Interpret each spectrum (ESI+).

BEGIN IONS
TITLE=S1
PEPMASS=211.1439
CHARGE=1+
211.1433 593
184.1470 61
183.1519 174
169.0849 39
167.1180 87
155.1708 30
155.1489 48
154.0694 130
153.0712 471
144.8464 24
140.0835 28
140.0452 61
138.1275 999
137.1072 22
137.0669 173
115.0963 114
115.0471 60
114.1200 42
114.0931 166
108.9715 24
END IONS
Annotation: [M+H]+ of C11H18N2O2: Cyclo(proline-leucine), CC(C)CC1NC(=O)C2CCCN2C1=O, or an isomer much like it. RT 525 s.

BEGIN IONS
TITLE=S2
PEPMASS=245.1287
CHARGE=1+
218.1361 93
181.0910 26
173.1133 112
172.1152 89
171.0845 37
170.1293 24
170.0898 104
170.0532 290
168.0298 26
164.0899 64
155.0783 126
154.9873 33
154.1141 29
154.0726 350
153.1081 21
153.0653 291 C7H9N2O2+ (C7H8 lost)
149.9780 72
138.0708 132
125.1098 23
125.0680 315
121.0855 129
120.0793 999 C8H10N+ (C6H7NO2 lost)
112.0284 175
106.0822 22
106.0589 83
105.0550 124
103.0547 820 C8H7+ (C6H10N2O2 lost)
100.1295 21
END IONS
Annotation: Ion formula C14H17N2O2+; adduct and structure open. This scan alone may not settle the call. Estimated probability 0.94. RT 589 s.
Structure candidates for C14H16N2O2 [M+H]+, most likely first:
  0.19 cyclo(L-Phe-D-Pro), O=C1NC(Cc2ccccc2)C(=O)N2CCCC12
  0.81 other

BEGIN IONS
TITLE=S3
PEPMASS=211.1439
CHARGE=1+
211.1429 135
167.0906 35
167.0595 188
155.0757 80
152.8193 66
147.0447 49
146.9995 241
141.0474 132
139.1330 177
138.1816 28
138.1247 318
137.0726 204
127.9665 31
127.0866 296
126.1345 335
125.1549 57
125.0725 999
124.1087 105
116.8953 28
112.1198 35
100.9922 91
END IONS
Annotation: Ion formula C11H19N2O2+; adduct and structure open. This scan alone may not settle the call. Some main peaks are unassigned, so the spectrum may be mixed. RT 598 s.

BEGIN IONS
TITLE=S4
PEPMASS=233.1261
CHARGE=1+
211.9953 45
201.1294 45
185.0566 23
180.2241 38
177.1913 23
173.9629 294
132.9039 185
131.9511 38
131.1585 53
131.0578 606 C6H8N2Na+ (C5H10O2 lost)
123.1466 31
122.1017 98
122.0811 378
121.8593 24
121.0651 999 C8H9O+ (C3H9N2NaO lost)
119.9027 61
101.9646 181
101.9120 24
END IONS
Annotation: Tentatively Cyclo(proline-leucine), CC(C)CC1NC(=O)C2CCCN2C1=O or a related isomer (C11H18N2O2, [M+Na]+). Another ion of the same compound would help confirm this. Estimated probability 0.58. RT 574 s.

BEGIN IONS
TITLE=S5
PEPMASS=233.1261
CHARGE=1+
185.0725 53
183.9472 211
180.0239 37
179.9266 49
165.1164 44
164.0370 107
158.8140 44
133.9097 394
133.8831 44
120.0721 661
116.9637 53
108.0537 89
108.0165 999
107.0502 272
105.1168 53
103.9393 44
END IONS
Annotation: Ion formula probably C11H18N2NaO2+. Another ion of the same compound would help confirm this. Some main peaks are unassigned, so the spectrum may be mixed. RT 459 s.

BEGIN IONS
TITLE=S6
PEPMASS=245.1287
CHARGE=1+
245.1276 74 C14H17N2O2+ (precursor)
200.1202 26
173.9875 64
172.1138 39
170.0993 80
154.0724 202
153.0624 124
150.0423 24
130.0634 54
126.0411 22
125.0713 89 C6H9N2O+ (C8H8O lost)
123.0955 23
121.0811 339
120.1366 24
120.0809 999 C8H10N+ (C6H7NO2 lost)
118.0663 61 C8H8N+ (C6H9NO2 lost)
118.0403 65
113.0303 31
112.0240 45
108.0431 85 C6H6NO+ (C8H11NO lost)
106.0641 124 C7H8N+ (C7H9NO2 lost)
104.0645 51
103.0547 457 C8H7+ (C6H10N2O2 lost)
102.0406 74
END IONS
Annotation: Tentatively cyclo(L-Phe-D-Pro), O=C1NC(Cc2ccccc2)C(=O)N2CCCC12 or a related isomer (C14H16N2O2, [M+H]+). Estimated probability 0.54. RT 646 s.
Structure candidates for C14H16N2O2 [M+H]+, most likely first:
  0.42 cyclo(L-Phe-D-Pro), O=C1NC(Cc2ccccc2)C(=O)N2CCCC12
  0.58 other

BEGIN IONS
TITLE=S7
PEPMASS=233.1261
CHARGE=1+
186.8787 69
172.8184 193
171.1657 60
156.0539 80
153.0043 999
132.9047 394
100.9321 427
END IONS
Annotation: Ion formula C11H18N2NaO2+; adduct and structure open. Another ion of the same compound would help confirm this. Some main peaks are unassigned, so the spectrum may be mixed. RT 505 s.

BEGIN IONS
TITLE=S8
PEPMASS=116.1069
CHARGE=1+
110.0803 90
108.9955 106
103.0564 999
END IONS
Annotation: Ion formula probably C6H14NO+. Some main peaks are unassigned, so the spectrum may be mixed. RT 330 s.

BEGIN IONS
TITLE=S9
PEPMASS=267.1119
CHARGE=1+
256.2025 61
252.1237 112
236.2016 95
235.1459 277
221.2129 42
218.8497 47
211.1577 48
211.0658 480
199.0839 420 C10H12N2NaO+ (C4H4O lost)
198.1513 55
194.0856 293
178.1073 106
178.0746 206
165.0933 88
165.0515 218
163.1229 83 C10H15N2+ (C4HNaO2 lost)
163.0753 999 C10H11O2+ (C4H5N2Na lost)
163.0076 157
139.1713 446
127.0484 145 C3H8N2NaO2+ (C11H8 lost)
123.0707 65
123.0432 335
119.9852 48
114.8665 50
END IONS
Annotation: [M+Na]+ of C14H16N2O2; probably cyclo(L-Phe-D-Pro), O=C1NC(Cc2ccccc2)C(=O)N2CCCC12 or a near isomer. Likely class: Carboxylic acids and derivatives. Another ion of the same compound would help confirm this. Estimated probability 0.82. RT 656 s.

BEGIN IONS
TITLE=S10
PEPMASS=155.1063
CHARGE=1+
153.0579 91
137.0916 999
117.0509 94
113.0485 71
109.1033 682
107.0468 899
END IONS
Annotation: Ion formula probably C9H15O2+. Some main peaks are unassigned, so the spectrum may be mixed. RT 629 s.

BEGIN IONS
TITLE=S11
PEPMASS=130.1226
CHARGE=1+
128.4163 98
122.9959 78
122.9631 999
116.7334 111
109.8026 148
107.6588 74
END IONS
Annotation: Ion formula probably C7H16NO+. This scan alone may not settle the call. Some main peaks are unassigned, so the spectrum may be mixed. RT 659 s.

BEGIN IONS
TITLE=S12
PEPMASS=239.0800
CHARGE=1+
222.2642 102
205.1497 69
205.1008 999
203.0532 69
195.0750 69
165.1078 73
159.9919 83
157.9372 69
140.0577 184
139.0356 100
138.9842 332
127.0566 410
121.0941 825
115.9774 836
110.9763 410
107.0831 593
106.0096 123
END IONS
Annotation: Ion formula C12H12N2NaO2+; adduct and structure open. Another ion of the same compound would help confirm this. Some main peaks are unassigned, so the spectrum may be mixed. RT 668 s.

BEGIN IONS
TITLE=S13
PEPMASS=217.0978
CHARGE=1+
158.0607 149 C10H8NO+ (C2H5NO lost)
157.0757 161 C10H9N2+ (C2H4O2 lost)
145.0572 29
141.0609 39
140.0477 21
131.0619 45 C8H7N2+ (C4H6O2 lost)
130.1712 26
130.1268 25
130.0640 999 C9H8N+ (C3H5NO2 lost)
129.0544 66
128.0479 157 C9H6N+ (C3H7NO2 lost)
119.0677 65
118.0642 191 C8H8N+ (C4H5NO2 lost)
105.0714 36
103.0544 130 C8H7+ (C4H6N2O2 lost)
102.0455 114
END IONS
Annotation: Likely formula C12H12N2O2 ([M+H]+, ion C12H13N2O2+). Estimated probability 0.80. RT 665 s.

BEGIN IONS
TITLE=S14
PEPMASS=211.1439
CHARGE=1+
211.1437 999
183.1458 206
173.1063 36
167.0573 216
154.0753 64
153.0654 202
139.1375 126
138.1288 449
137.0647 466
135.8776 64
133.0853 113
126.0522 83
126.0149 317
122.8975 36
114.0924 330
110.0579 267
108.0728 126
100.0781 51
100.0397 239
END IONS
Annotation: Ion formula probably C11H19N2O2+. RT 431 s.

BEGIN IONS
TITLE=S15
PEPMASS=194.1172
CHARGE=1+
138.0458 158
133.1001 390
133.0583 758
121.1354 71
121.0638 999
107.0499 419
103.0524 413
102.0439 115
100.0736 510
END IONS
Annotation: Ion formula probably C11H16NO2+. Some main peaks are unassigned, so the spectrum may be mixed. RT 559 s.

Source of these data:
Source: Salinispora
Mass spectrometer: 6520 Quadrupole Time-of-Flight LC/MS
Data set: Molecular networking and pattern-based genome mining improves discovery of biosynthetic gene clusters and their products from Salinispora
